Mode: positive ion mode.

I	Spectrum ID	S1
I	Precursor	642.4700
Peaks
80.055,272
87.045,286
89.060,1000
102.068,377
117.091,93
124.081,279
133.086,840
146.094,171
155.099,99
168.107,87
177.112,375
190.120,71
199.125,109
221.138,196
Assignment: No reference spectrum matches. No confident formula. Low-mass fragments fit 117.091 C6H13O2+, 89.060 C4H9O2+, 87.045 C4H7O2+. Possible markers: 89.060 (polyethylene glycol unit). It comes off at 5.1 min.

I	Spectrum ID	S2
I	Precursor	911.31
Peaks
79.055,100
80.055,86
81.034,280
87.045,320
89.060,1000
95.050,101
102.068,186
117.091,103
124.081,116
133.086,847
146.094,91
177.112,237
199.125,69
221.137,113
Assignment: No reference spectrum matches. No confident formula. Low-mass fragments fit 117.091 C6H13O2+, 95.050 C6H7O+, 89.060 C4H9O2+, 87.045 C4H7O2+, 81.034 C5H5O+, 79.055 C6H7+. Possible markers: 89.060 (polyethylene glycol unit). It comes off at 5.1 min.

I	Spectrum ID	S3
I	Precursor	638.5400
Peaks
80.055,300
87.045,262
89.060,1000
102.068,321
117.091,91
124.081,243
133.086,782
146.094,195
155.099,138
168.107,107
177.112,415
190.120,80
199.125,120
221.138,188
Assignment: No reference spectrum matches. No confident formula. Low-mass fragments fit 117.091 C6H13O2+, 89.060 C4H9O2+, 87.045 C4H7O2+. Possible markers: 89.060 (polyethylene glycol unit). It comes off at 5.1 min.

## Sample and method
Organism: Homo sapiens
MS platform: Q Exactive
Sample: material: feces; method: Q Exactive
Title: AMG SeedGrant
Accession: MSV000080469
